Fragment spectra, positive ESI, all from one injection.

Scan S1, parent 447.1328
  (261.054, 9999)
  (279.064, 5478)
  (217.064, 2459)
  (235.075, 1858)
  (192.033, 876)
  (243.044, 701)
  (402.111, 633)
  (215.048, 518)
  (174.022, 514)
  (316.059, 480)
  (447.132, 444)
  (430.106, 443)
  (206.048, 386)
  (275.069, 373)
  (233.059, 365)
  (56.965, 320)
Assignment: Tentative formulas, best first: C22H25Cl2N4O2+ 0.21. Eluted at 396 s.

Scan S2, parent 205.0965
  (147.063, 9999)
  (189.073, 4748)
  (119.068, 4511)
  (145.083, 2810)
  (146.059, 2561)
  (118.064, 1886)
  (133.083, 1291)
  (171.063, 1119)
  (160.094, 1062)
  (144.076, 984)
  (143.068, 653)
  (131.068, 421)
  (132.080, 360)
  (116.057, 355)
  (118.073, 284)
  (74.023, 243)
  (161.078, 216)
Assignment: The ion is C11H13N2O2+. Some main peaks are unassigned, so the spectrum may be mixed. Eluted at 395 s.

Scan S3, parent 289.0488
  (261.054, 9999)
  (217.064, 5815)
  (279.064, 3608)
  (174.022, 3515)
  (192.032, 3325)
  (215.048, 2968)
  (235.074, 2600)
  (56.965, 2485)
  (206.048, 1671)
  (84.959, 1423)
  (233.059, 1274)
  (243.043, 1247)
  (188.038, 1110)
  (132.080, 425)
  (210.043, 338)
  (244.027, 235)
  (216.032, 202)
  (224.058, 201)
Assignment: Neutral losses: CO to 261.054, CH2O2 to 243.043, C2H2O3 to 215.048. Eluted at 397 s.

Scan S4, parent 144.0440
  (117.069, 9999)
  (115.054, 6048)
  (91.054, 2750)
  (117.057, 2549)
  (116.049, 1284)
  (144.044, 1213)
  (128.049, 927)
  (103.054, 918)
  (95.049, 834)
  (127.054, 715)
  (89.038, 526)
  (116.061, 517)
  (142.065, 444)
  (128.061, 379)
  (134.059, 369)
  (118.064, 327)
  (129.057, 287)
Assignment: Best ion formula, uncertain: C9H6NO+. This spectrum alone may not be enough to confirm it. Eluted at 397 s.

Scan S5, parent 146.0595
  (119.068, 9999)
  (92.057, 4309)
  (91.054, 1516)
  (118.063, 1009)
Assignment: The ion is C9H8NO+. Possibly formed in the source. Some main peaks are unassigned, so the spectrum may be mixed. Eluted at 396 s.

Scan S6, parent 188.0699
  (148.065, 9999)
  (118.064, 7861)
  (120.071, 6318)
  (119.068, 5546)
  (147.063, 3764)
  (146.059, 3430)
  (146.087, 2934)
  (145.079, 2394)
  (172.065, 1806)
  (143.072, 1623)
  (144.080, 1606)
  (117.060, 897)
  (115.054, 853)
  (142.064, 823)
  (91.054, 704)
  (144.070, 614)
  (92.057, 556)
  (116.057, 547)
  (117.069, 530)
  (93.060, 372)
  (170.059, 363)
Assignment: The ion is C11H10NO2+. Some main peaks are unassigned, so the spectrum may be mixed. Eluted at 396 s.

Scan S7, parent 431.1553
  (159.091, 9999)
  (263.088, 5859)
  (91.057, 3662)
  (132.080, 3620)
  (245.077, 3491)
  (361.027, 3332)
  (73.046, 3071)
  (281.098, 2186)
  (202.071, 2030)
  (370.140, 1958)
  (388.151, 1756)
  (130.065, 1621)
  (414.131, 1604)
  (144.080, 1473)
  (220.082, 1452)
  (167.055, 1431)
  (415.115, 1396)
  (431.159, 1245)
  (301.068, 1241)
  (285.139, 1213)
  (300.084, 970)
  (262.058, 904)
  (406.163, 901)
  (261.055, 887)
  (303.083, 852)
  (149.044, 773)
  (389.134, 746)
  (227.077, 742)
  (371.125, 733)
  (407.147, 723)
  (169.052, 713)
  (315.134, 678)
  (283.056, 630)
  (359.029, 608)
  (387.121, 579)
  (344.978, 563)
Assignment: Fragments with one fitting formula: 167.055 C6H7N4O2+, 149.044 C6H5N4O+, 144.080 C10H10N+, 132.080 C9H10N+, 130.065 C9H8N+. Eluted at 398 s.

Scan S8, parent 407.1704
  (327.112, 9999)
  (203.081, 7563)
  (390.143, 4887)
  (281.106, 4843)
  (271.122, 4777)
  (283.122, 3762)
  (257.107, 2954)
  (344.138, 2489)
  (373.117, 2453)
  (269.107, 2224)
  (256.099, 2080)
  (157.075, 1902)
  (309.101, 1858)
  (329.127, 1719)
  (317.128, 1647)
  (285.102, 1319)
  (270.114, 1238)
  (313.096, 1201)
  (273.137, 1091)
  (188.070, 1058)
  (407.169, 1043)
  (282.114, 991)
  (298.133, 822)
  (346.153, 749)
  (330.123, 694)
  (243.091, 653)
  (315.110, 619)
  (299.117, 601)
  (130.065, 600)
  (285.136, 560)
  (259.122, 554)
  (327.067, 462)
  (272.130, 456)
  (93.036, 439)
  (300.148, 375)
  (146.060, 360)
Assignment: Ion C22H23N4O4+, likely [M+H]+ of C22H22N4O4; structure open. Eluted at 398 s.
Assigned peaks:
- 130.065 C9H8N+
- 157.075 C10H9N2+
- 203.081 C11H11N2O2+
- 259.122 C18H15N2+
- 270.114 C19H14N2+•
- 271.122 C19H15N2+
- 273.137 C19H17N2+
- 281.106 C20H13N2+
- 298.133 C20H16N3+
- 309.101 C21H13N2O+ (CH10N2O3 lost)
- 313.096 C20H13N2O2+ (C2H10N2O2 lost)
- 315.110 C20H15N2O2+ (C2H8N2O2 lost)
- 327.112 C21H15N2O2+ (CH8N2O2 lost)
- 329.127 C21H17N2O2+ (CH6N2O2 lost)
- 344.138 C21H18N3O2+ (CH5NO2 lost)
- 346.153 C21H20N3O2+ (CH3NO2 lost)
- 407.169 C22H23N4O4+ precursor
Possible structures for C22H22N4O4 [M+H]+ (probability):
- NC(Cc1c(-c2[nH]c3ccccc3c2CC(N)C(=O)O)[nH]c2ccccc12)C(=O)O (0.48)
- CC(N)(C(=O)O)c1c(-n2cc(CC(N)C(=O)O)c3ccccc32)[nH]c2ccccc12 (0.08)
- something else (0.44)

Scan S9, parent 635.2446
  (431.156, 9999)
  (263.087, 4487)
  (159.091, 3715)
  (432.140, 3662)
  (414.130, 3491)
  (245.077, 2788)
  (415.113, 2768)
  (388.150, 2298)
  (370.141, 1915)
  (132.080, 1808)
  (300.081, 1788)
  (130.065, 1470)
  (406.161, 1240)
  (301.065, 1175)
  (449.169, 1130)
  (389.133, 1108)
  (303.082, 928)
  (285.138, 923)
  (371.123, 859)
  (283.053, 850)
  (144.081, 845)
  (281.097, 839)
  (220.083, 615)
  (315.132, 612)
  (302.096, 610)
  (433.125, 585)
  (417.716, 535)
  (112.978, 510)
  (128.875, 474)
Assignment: Fragments with one fitting formula: 159.091 C10H11N2+, 132.080 C9H10N+. Eluted at 398 s.

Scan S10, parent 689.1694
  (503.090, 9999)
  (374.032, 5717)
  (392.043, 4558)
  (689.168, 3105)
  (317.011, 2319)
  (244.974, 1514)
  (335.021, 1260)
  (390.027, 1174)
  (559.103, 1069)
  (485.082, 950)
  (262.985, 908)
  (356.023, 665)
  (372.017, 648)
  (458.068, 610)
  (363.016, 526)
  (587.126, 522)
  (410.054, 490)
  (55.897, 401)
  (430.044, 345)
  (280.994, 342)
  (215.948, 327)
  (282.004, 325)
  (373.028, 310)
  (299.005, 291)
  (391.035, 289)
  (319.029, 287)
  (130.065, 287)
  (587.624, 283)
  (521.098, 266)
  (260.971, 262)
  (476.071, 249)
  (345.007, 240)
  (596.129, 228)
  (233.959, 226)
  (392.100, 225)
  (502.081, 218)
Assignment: Tentative formulas, best first: C24H39N2O17P2+ 0.09. Eluted at 397 s.

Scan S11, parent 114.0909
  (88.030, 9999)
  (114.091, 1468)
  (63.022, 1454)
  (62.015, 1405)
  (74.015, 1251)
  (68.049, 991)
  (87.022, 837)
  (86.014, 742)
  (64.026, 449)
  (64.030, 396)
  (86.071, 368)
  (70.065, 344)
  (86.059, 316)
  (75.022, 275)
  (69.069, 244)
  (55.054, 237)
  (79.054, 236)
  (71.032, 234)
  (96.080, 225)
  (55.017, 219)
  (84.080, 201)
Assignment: The ion is C6H12NO+. Eluted at 396 s.

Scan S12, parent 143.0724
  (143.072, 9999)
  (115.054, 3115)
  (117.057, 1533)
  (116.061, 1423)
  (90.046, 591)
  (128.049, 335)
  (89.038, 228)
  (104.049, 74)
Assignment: Neutral losses: HCN to 116.061. Fragments with one fitting formula: 128.049 C9H6N+, 115.054 C9H7+, 89.038 C7H5+. Eluted at 396 s.

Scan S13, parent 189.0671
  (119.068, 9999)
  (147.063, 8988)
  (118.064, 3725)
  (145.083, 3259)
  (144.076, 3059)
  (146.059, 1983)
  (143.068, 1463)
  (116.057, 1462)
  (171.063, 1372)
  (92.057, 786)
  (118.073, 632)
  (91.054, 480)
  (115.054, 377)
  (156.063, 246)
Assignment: No annotation. Eluted at 397 s.

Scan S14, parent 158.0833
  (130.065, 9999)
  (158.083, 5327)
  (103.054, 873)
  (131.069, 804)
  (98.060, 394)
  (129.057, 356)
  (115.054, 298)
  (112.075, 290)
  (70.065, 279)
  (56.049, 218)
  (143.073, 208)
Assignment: Fragments with one fitting formula: 130.065 C9H8N+, 103.054 C8H7+. Eluted at 398 s.

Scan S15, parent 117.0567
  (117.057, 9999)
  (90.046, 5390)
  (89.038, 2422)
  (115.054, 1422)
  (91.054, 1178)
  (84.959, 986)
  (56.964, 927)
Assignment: Neutral losses: HCN to 90.046. Fragments with one fitting formula: 89.038 C7H5+. Eluted at 396 s.

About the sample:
Source: Homo sapiens
Acquired on: Orbitrap Fusion Lumos
Preparation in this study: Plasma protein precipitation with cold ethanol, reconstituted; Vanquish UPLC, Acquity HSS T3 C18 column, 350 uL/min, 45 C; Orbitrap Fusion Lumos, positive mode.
Sample metadata: method: C18 HSS T3, positive mode; extract: cold ethanol protein precipitation; material: plasma (NIST SRM 1950)
Study: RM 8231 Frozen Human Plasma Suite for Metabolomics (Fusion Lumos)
